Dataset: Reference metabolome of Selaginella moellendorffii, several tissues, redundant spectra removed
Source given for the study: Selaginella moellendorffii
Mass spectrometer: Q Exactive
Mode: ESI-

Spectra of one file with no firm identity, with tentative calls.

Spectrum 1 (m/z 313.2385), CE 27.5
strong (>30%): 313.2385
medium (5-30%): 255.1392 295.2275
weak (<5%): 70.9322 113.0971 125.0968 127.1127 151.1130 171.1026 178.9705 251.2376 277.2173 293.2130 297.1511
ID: The ion is C18H33O4-. (p = 1.00).
Annotated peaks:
- 313.2385 = C18H33O4- precursor
- 295.2275 = C18H31O3- loss of H2O
- 277.2173 = C18H29O2- loss of 2 H2O
- 251.2376 = C17H31O- loss of CH2O3
- 171.1026 = C9H15O3-
- 151.1130 = C10H15O-
- 127.1127 = C8H15O-
- 125.0968 = C8H13O-
- 113.0971 = C7H13O-

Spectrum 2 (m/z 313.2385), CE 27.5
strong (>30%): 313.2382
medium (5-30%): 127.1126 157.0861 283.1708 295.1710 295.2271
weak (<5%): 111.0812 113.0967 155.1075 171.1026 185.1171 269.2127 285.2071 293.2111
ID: The ion is C18H33O4-.

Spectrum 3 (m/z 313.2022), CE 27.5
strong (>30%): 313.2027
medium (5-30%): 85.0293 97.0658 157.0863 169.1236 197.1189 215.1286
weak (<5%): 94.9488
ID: Likely formula C17H30O5 ([M-H]-, ion C17H29O5-). (p = 0.80).
Annotated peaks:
- 313.2027 = C17H29O5- precursor
- 215.1286 = C11H19O4- loss of C6H10O
- 197.1189 = C11H17O3-
- 169.1236 = C10H17O2-
- 157.0863 = C8H13O3-
- 97.0658 = C6H9O-
- 85.0293 = C4H5O2-

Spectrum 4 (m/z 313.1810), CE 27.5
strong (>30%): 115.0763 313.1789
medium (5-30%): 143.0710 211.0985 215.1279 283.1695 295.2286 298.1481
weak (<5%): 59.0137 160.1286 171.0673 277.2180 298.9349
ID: By mass alone: 115.0763 C6H11O2-, 59.0137 C2H3O2-.

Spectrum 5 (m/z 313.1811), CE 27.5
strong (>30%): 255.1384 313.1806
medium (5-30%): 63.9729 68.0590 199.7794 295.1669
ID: The ion is C20H25O3-.

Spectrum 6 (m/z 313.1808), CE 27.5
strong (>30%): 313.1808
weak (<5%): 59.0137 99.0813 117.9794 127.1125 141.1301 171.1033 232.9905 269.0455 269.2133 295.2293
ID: Ion formula probably C20H25O3-.

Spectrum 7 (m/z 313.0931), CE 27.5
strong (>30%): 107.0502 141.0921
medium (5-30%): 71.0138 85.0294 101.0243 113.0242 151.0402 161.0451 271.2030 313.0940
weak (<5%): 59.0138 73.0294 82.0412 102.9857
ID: [M-H]- of C14H18O8; a weak lead is O=C(O)Cc1ccc(OC2OC(CO)C(O)C(O)C2O)cc1 or something close to it. Likely class: Organooxygen compounds. (p = 0.51).
Structure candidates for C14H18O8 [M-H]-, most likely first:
- O=C(O)Cc1ccc(OC2OC(CO)C(O)C(O)C2O)cc1, p=0.26
- not listed, p=0.74
Annotated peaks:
- 313.0940 = C14H17O8- precursor
- 161.0451 = C6H9O5-
- 151.0402 = C8H7O3-
- 141.0921 = C8H13O2-
- 113.0242 = C5H5O3-
- 107.0502 = C7H7O-
- 101.0243 = C4H5O3-
- 85.0294 = C4H5O2-
- 73.0294 = C3H5O2-
- 71.0138 = C3H3O2-
- 59.0138 = C2H3O2-

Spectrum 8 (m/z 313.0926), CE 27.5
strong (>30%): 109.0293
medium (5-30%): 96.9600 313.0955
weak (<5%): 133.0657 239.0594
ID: Likely formula C14H18O8 ([M-H]-, ion C14H17O8-). (p = 0.79).
Annotated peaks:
- 313.0955 = C14H17O8- precursor
- 109.0293 = C6H5O2-
